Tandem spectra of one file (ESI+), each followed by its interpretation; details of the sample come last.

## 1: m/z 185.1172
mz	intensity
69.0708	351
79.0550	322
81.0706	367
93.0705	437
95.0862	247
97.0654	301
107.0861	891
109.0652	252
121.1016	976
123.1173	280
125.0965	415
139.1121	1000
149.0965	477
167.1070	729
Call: C10H17O3+; most likely C10H16O3 as [M+H]+. No structure assigned. RT = 10.4 min.
Fragment ions: m/z 167.1070 C10H15O2+ loss of H2O; m/z 149.0965 C10H13O+ loss of 2 H2O; m/z 139.1121 C9H15O+ loss of CH2O2; m/z 125.0965 C8H13O+ loss of C2H4O2; m/z 123.1173 C9H15+ loss of CH2O3; m/z 121.1016 C9H13+ loss of CH2O2 + H2O; m/z 109.0652 C7H9O+ loss of C3H8O2; m/z 107.0861 C8H11+ loss of C2H6O3; m/z 97.0654 C6H9O+ loss of C4H8O2; m/z 95.0862 C7H11+ loss of C3H6O3; m/z 93.0705 C7H9+ loss of C3H8O3; m/z 81.0706 C6H9+; m/z 79.0550 C6H7+; m/z 69.0708 C5H9+

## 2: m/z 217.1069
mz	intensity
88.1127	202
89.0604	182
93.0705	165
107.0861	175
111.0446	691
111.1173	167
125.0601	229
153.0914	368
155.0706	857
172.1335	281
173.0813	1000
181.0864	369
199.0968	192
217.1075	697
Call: Best ion formula, uncertain: C10H17O5+. RT = 10.5 min.
Fragment ions: m/z 217.1075 C10H17O5+ precursor; m/z 199.0968 C10H15O4+ loss of H2O; m/z 181.0864 C10H13O3+ loss of 2 H2O; m/z 173.0813 C8H13O4+ loss of C2H4O; m/z 155.0706 C8H11O3+ loss of C2H6O2; m/z 153.0914 C9H13O2+ loss of CH2O2 + H2O; m/z 125.0601 C7H9O2+ loss of C3H8O3; m/z 111.1173 C8H15+; m/z 111.0446 C6H7O2+; m/z 107.0861 C8H11+; m/z 93.0705 C7H9+; m/z 89.0604 C4H9O2+

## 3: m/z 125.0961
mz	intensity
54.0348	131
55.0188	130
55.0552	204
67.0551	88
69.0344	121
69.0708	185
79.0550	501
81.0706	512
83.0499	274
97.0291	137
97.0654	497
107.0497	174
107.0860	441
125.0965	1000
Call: C8H13O+; most likely C8H12O as [M+H]+. No structure assigned. RT = 10.5 min.
Fragment ions: m/z 125.0965 C8H13O+ precursor; m/z 107.0860 C8H11+ loss of H2O; m/z 97.0654 C6H9O+ loss of C2H4; m/z 83.0499 C5H7O+ loss of C3H6; m/z 81.0706 C6H9+ loss of C2H4O; m/z 79.0550 C6H7+ loss of C2H6O; m/z 69.0708 C5H9+ loss of C3H4O; m/z 69.0344 C4H5O+ loss of C4H8; m/z 67.0551 C5H7+ loss of C3H6O; m/z 55.0552 C4H7+ loss of C4H6O; m/z 55.0188 C3H3O+ loss of C5H10

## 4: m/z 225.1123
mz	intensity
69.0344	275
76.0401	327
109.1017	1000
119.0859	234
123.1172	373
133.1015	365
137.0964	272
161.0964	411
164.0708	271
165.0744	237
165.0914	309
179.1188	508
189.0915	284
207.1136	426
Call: C12H17O4+; most likely C12H16O4 as [M+H]+. No structure assigned. RT = 10.6 min.
Fragment ions: m/z 189.0915 C12H13O2+ loss of 2 H2O; m/z 165.0914 C10H13O2+ loss of C2H4O2; m/z 161.0964 C11H13O+ loss of CH2O2 + H2O; m/z 137.0964 C9H13O+ loss of C3H4O3; m/z 133.1015 C10H13+ loss of C2H4O4; m/z 123.1172 C9H15+; m/z 119.0859 C9H11+; m/z 109.1017 C8H13+; m/z 69.0344 C4H5O+

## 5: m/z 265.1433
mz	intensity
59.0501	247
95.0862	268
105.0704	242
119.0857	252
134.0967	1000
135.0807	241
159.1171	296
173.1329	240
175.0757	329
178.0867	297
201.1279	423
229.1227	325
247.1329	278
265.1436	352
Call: C15H21O4+; most likely C15H20O4 as [M+H]+. No structure assigned. RT = 10.7 min.
Fragment ions: m/z 265.1436 C15H21O4+ precursor; m/z 247.1329 C15H19O3+ loss of H2O; m/z 229.1227 C15H17O2+ loss of 2 H2O; m/z 201.1279 C14H17O+ loss of CH2O2 + H2O; m/z 175.0757 C11H11O2+ loss of C4H10O2; m/z 173.1329 C13H17+ loss of C2H4O4; m/z 159.1171 C12H15+; m/z 135.0807 C9H11O+; m/z 119.0857 C9H11+; m/z 105.0704 C8H9+; m/z 95.0862 C7H11+; m/z 59.0501 C3H7O+

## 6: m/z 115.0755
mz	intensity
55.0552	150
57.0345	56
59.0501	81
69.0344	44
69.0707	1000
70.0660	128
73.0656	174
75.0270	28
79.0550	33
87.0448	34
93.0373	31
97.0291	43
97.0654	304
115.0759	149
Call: Neutral losses: H2O to 97.0654, C2H2O to 73.0656, CH2O2 to 69.0707, C2H4O2 to 55.0552. Small ions: 97.0654 C6H9O+, 73.0656 C4H9O+, 70.0660 C4H8N+, 69.0707 C5H9+, 59.0501 C3H7O+, 57.0345 C3H5O+, 55.0552 C4H7+. RT = 10.7 min

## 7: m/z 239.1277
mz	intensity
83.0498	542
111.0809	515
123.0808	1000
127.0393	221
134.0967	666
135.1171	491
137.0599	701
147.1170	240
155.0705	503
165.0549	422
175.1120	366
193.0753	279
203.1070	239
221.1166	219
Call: Best ion formula, uncertain: C13H19O4+. RT = 10.8 min.
Fragment ions: m/z 203.1070 C13H15O2+ loss of 2 H2O; m/z 175.1120 C12H15O+ loss of CH2O2 + H2O; m/z 165.0549 C9H9O3+ loss of C4H10O; m/z 155.0705 C8H11O3+ loss of C5H8O; m/z 147.1170 C11H15+ loss of C2H4O4; m/z 137.0599 C8H9O2+; m/z 135.1171 C10H15+; m/z 127.0393 C6H7O3+; m/z 123.0808 C8H11O+; m/z 111.0809 C7H11O+; m/z 83.0498 C5H7O+

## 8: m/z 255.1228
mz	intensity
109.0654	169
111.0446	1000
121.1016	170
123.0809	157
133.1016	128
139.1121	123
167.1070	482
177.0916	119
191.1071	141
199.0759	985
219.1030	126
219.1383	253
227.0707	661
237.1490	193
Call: Best ion formula, uncertain: C13H19O5+. RT = 10.9 min.
Fragment ions: m/z 219.1030 C13H15O3+ loss of 2 H2O; m/z 191.1071 C12H15O2+ loss of CH2O2 + H2O; m/z 177.0916 C11H13O2+ loss of C2H6O3; m/z 167.1070 C10H15O2+ loss of C3H4O3; m/z 139.1121 C9H15O+; m/z 133.1016 C10H13+; m/z 123.0809 C8H11O+; m/z 121.1016 C9H13+; m/z 111.0446 C6H7O2+; m/z 109.0654 C7H9O+

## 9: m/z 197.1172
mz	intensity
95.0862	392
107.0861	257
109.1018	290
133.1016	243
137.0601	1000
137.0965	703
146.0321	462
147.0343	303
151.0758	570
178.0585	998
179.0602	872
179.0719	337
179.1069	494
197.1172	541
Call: Best ion formula, uncertain: C11H17O3+. RT = 10.9 min.
Fragment ions: m/z 197.1172 C11H17O3+ precursor; m/z 179.1069 C11H15O2+ loss of H2O; m/z 151.0758 C9H11O2+ loss of C2H6O; m/z 137.0965 C9H13O+ loss of C2H4O2; m/z 137.0601 C8H9O2+ loss of C3H8O; m/z 133.1016 C10H13+ loss of CH2O2 + H2O; m/z 109.1018 C8H13+ loss of C3H4O3; m/z 107.0861 C8H11+ loss of C3H6O3; m/z 95.0862 C7H11+

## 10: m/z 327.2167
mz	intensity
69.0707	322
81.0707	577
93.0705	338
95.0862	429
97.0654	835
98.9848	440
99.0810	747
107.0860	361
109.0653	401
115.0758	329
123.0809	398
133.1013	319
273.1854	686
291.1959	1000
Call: Neutral losses: 2 H2O to 291.1959, 3 H2O to 273.1854. Small ions: 133.1013 C10H13+, 123.0809 C8H11O+, 115.0758 C6H11O2+, 109.0653 C7H9O+, 107.0860 C8H11+, 99.0810 C6H11O+, 97.0654 C6H9O+, 95.0862 C7H11+, 93.0705 C7H9+, 81.0707 C6H9+, 69.0707 C5H9+. RT = 10.9 min

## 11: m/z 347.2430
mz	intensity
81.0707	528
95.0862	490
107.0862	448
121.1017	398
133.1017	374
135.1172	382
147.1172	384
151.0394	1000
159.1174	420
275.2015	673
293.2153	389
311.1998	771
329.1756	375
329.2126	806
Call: Small ions: 147.1172 C11H15+, 135.1172 C10H15+, 133.1017 C10H13+, 121.1017 C9H13+, 107.0862 C8H11+, 95.0862 C7H11+, 81.0707 C6H9+. RT = 11.0 min

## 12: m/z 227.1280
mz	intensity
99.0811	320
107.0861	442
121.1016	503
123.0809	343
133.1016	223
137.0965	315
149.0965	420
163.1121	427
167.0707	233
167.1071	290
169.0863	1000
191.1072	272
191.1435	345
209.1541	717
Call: C12H19O4+; most likely C12H18O4 as [M+H]+. No structure assigned. A better scan would help confirm this. RT = 11.1 min.
Fragment ions: m/z 191.1072 C12H15O2+ loss of 2 H2O; m/z 169.0863 C9H13O3+ loss of C3H6O; m/z 167.1071 C10H15O2+ loss of C2H4O2; m/z 167.0707 C9H11O3+ loss of C3H8O; m/z 163.1121 C11H15O+ loss of CH2O2 + H2O; m/z 149.0965 C10H13O+ loss of C2H6O3; m/z 137.0965 C9H13O+ loss of C3H6O3; m/z 133.1016 C10H13+ loss of C2H6O4; m/z 123.0809 C8H11O+; m/z 121.1016 C9H13+; m/z 107.0861 C8H11+; m/z 99.0811 C6H11O+

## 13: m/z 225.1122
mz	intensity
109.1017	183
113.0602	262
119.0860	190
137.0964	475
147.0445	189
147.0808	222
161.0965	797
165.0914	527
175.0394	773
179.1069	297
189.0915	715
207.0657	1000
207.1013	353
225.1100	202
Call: The ion is C12H17O4+. RT = 11.1 min.
Fragment ions: m/z 189.0915 C12H13O2+ loss of 2 H2O; m/z 179.1069 C11H15O2+ loss of CH2O2; m/z 165.0914 C10H13O2+ loss of C2H4O2; m/z 161.0965 C11H13O+ loss of CH2O2 + H2O; m/z 147.0808 C10H11O+ loss of C2H6O3; m/z 147.0445 C9H7O2+ loss of C3H10O2; m/z 137.0964 C9H13O+ loss of C3H4O3; m/z 119.0860 C9H11+; m/z 113.0602 C6H9O2+; m/z 109.1017 C8H13+

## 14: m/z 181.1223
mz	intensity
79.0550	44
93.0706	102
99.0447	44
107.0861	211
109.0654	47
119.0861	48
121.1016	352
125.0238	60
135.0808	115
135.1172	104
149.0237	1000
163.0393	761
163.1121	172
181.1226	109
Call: The ion is C11H17O2+. Some main peaks are unassigned, so the spectrum may be mixed. RT = 11.1 min

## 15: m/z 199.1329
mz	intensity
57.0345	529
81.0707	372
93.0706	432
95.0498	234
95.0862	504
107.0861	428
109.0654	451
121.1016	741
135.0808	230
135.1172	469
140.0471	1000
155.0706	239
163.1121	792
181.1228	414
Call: C11H19O3+; most likely C11H18O3 as [M+H]+. No structure assigned. RT = 11.1 min.
Fragment ions: m/z 181.1228 C11H17O2+ loss of H2O; m/z 163.1121 C11H15O+ loss of 2 H2O; m/z 155.0706 C8H11O3+ loss of C3H8; m/z 135.1172 C10H15+ loss of CH2O2 + H2O; m/z 135.0808 C9H11O+ loss of C2H8O2; m/z 121.1016 C9H13+ loss of C2H6O3; m/z 109.0654 C7H9O+ loss of C4H10O2; m/z 107.0861 C8H11+ loss of C3H8O3; m/z 95.0862 C7H11+; m/z 95.0498 C6H7O+; m/z 93.0706 C7H9+; m/z 81.0707 C6H9+; m/z 57.0345 C3H5O+

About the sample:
Organism: Mus musculus
Acquired on: Q-Exactive
Study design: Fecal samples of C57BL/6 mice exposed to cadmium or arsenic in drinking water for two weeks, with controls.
Method: nanoLC Q-Exactive positive DDA
Strain: C57BL/6
Material: feces
Time: 2 weeks exposure
Medium: drinking water
Dataset: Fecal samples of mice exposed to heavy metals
